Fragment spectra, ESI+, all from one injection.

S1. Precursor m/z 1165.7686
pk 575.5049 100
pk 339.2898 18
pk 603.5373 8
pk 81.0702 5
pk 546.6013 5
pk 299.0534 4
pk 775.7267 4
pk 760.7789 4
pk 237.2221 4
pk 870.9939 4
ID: The ion is C61H115O16P2+. Much of the strong signal is not assigned to this ion.

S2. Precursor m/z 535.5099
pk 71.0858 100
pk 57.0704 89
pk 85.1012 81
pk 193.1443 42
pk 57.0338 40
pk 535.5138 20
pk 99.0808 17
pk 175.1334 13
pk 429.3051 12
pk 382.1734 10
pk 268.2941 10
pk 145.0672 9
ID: Candidate ion formulas, none certain: C35H67O3+ (69% of fragment height). Under C35H67O3+: assigned ions: 175.1334 C9H19O3+, 99.0808 C6H11O+, 85.1012 C6H13+, 71.0858 C5H11+, 57.0704 C4H9+, 57.0338 C3H5O+. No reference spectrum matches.

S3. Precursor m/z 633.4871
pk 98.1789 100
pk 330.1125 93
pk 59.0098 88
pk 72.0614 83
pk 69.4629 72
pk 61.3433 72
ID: The ion is C37H70KO5+. This ion alone may not settle the call. Much of the strong signal is not assigned to this ion.

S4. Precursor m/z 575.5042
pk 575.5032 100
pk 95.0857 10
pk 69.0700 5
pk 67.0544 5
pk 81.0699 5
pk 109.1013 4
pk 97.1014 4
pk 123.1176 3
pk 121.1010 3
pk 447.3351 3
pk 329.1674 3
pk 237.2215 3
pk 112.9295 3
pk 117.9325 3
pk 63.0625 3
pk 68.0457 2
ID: Ion formula probably C37H67O4+. Estimated probability 0.76.
Assigned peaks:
575.5032 precursor
237.2215 C16H29O+
123.1176 C9H15+
121.1010 C9H13+
109.1013 C8H13+
97.1014 C7H13+
95.0857 C7H11+
81.0699 C6H9+
69.0700 C5H9+
67.0544 C5H7+

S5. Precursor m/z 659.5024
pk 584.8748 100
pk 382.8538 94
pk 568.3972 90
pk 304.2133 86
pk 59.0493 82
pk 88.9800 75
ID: The ion is C39H72KO5+. This ion alone may not settle the call. Much of the strong signal is not assigned to this ion.

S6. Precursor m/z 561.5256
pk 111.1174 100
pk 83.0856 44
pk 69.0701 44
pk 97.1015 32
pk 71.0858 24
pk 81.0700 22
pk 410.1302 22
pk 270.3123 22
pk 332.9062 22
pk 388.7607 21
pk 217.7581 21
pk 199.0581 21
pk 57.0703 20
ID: Low-mass fragments fit 111.1174 C8H15+, 97.1015 C7H13+, 83.0856 C6H11+, 81.0700 C6H9+, 71.0858 C5H11+, 69.0701 C5H9+, 57.0703 C4H9+. Candidate ion formulas, none certain: C37H69O3+ (61% of fragment height). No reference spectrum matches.

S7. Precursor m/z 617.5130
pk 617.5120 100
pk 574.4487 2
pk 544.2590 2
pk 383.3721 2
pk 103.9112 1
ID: The ion is C37H70NaO5+. This ion alone may not settle the call.

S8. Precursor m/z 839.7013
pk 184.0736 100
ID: Probably SM 44:3;O2, C49H95N2O6P, as [M+H]+. Estimated probability 0.82.
Assigned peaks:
184.0736 C5H15NO4P+

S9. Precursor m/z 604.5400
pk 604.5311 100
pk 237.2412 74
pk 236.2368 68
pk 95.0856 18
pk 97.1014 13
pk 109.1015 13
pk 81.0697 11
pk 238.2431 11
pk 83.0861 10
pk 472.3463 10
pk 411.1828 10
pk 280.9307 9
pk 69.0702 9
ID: Low-mass fragments fit 109.1015 C8H13+, 97.1014 C7H13+, 95.0856 C7H11+, 83.0861 C6H11+, 81.0697 C6H9+, 69.0702 C5H9+. Formula: undetermined. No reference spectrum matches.

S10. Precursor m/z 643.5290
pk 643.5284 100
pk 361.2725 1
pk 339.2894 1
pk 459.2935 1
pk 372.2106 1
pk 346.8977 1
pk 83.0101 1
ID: Ion formula probably C39H72NaO5+.
Assigned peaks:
643.5284 precursor
361.2725 C21H38NaO3+
339.2894 C21H39O3+
83.0101 C2H4NaO2+

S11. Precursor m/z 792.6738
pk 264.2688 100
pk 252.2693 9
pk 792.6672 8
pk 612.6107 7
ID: Probably HexCer 42:2;O2, C48H91NO8, as [M+H-H2O]+. Estimated probability 0.81.
Assigned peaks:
792.6672 precursor
612.6107 C42H78NO+ (loss of C6H12O6)
264.2688 C18H34N+
252.2693 C17H34N+

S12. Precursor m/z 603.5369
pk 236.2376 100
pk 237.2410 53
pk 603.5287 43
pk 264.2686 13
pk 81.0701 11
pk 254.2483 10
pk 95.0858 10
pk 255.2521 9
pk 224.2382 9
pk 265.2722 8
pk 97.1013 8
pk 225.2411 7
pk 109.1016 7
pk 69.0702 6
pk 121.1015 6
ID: The ion is C39H71O4+. This scan alone may not settle the call. Much of the strong signal is not assigned to this ion.

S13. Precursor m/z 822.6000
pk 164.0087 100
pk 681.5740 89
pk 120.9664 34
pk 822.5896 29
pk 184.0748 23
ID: Ion formula probably C45H86NNaO8P+. Likely class: Glycerophospholipids. Estimated probability 0.76.
Assigned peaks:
164.0087 C2H8NNaO4P+

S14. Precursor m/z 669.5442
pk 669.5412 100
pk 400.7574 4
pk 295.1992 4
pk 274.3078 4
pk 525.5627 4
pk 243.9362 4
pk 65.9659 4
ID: Likely inorganic or metal-containing ion. Estimated probability 0.65.

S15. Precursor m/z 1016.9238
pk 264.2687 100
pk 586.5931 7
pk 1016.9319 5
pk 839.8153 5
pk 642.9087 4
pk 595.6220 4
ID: A weak lead: HexCer 58:2;O2, C64H123NO8, [M+H-H2O]+. This ion alone may not settle the call. Estimated probability 0.54.
Assigned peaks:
1016.9319 precursor
586.5931 C40H76NO+
264.2687 C18H34N+

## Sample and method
Source: Homo sapiens
Mass spectrometer: Thermo Q Exactive Orbitrap
Sample metadata: material: LNCaP AI cells; method: positive polarity, reversed-phase C18; extract: butanol-methanol (1:1); strain: LNCaP AI; chromatography: Reversed phase; Acquity CSH C18 (100 x 2.1mm, 1.7um)
Study: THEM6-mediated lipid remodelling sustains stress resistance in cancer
